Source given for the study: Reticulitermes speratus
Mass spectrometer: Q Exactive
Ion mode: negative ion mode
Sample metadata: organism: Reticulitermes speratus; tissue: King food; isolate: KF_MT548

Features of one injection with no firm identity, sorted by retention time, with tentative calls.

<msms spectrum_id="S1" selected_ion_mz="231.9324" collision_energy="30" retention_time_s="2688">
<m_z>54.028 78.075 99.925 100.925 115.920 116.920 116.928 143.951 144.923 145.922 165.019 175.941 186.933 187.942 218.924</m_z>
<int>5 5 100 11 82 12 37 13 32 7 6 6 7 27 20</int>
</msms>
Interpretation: Reads as inorganic or metal-containing ion. Estimated probability 0.80.

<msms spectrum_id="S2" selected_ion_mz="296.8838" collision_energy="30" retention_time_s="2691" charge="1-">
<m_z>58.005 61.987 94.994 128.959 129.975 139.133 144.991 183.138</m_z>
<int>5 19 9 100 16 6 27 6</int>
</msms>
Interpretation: Reads as inorganic or metal-containing ion. Estimated probability 0.80.

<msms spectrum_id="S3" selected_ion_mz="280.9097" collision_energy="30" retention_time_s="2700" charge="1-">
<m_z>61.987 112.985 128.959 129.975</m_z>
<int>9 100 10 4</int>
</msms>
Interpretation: Reads as inorganic or metal-containing ion. Estimated probability 0.80.

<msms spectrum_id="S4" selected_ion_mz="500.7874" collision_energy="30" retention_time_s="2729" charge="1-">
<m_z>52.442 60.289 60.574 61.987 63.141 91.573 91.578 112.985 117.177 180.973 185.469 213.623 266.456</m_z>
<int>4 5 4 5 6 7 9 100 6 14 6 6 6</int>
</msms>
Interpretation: Reads as inorganic or metal-containing ion. This scan alone may not settle the call. Estimated probability 0.78.

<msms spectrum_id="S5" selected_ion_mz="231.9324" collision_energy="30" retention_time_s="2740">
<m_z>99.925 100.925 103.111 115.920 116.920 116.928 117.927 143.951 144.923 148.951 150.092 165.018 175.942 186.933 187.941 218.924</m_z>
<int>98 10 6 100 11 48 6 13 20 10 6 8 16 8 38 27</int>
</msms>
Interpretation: Reads as inorganic or metal-containing ion. Estimated probability 0.80.

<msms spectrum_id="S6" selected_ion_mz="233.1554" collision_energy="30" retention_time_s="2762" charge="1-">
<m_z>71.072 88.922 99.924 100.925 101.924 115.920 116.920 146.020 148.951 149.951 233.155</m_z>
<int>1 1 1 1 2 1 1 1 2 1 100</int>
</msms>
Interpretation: Reads as inorganic or metal-containing ion. Estimated probability 0.80.

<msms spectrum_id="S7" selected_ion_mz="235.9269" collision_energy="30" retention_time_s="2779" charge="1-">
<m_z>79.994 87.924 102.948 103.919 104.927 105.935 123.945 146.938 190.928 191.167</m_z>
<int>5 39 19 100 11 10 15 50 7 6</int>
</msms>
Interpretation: Reads as inorganic or metal-containing ion. Estimated probability 0.80.

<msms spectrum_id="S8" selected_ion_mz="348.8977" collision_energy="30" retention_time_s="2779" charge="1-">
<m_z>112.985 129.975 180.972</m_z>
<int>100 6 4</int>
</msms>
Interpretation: Reads as inorganic or metal-containing ion. Estimated probability 0.80.

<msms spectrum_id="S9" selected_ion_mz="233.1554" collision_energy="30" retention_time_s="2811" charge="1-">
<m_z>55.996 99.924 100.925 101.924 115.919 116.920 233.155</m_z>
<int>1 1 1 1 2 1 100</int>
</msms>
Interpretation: Reads as inorganic or metal-containing ion. Estimated probability 0.80.

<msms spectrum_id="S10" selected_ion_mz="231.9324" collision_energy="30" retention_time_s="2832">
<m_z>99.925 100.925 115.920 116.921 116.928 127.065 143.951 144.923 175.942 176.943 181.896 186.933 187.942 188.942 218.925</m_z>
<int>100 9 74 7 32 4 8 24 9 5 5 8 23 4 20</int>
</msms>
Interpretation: Reads as inorganic or metal-containing ion. Estimated probability 0.80.

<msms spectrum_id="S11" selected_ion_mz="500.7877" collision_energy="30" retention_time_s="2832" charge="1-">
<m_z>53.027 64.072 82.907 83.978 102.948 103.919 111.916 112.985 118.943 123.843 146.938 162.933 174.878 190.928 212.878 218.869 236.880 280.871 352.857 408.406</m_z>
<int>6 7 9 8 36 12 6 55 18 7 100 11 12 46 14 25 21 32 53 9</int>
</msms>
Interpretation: Reads as inorganic or metal-containing ion. Estimated probability 0.80.

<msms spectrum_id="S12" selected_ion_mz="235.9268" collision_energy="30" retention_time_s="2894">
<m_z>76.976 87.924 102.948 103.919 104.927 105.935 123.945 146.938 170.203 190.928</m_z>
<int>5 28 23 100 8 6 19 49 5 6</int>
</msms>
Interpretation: Reads as inorganic or metal-containing ion. Estimated probability 0.80.

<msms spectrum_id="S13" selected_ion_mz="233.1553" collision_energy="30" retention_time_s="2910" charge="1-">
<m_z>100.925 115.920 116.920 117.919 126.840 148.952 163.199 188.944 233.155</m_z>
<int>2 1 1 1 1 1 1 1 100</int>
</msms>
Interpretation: Reads as inorganic or metal-containing ion. This scan alone may not settle the call. Estimated probability 0.78.

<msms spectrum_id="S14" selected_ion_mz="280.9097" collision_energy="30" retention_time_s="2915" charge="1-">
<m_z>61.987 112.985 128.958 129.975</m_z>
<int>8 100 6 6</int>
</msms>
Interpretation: Reads as inorganic or metal-containing ion. Estimated probability 0.80.

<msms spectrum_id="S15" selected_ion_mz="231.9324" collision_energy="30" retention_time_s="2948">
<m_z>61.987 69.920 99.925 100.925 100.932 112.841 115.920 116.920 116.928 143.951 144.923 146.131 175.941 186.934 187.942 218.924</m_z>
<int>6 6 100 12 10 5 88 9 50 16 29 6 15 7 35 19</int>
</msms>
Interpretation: Reads as inorganic or metal-containing ion. Estimated probability 0.80.

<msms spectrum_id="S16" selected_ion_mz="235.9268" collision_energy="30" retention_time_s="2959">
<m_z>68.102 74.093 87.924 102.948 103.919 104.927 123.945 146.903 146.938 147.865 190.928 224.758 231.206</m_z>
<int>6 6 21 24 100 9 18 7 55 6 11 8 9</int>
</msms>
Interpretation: Reads as inorganic or metal-containing ion. Estimated probability 0.80.

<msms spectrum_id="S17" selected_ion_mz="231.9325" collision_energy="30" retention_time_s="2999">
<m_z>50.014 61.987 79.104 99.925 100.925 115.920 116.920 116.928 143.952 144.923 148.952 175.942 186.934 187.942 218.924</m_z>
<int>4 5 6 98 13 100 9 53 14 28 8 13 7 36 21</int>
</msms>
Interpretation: Reads as inorganic or metal-containing ion. Estimated probability 0.80.

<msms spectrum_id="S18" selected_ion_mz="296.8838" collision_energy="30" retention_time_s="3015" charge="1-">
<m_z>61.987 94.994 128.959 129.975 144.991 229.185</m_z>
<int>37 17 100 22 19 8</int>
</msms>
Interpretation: Reads as inorganic or metal-containing ion. Estimated probability 0.80.

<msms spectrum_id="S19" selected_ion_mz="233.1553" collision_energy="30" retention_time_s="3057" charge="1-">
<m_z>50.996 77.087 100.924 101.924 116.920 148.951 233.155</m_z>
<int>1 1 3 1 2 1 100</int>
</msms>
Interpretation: Reads as inorganic or metal-containing ion. This scan alone may not settle the call. Estimated probability 0.69.
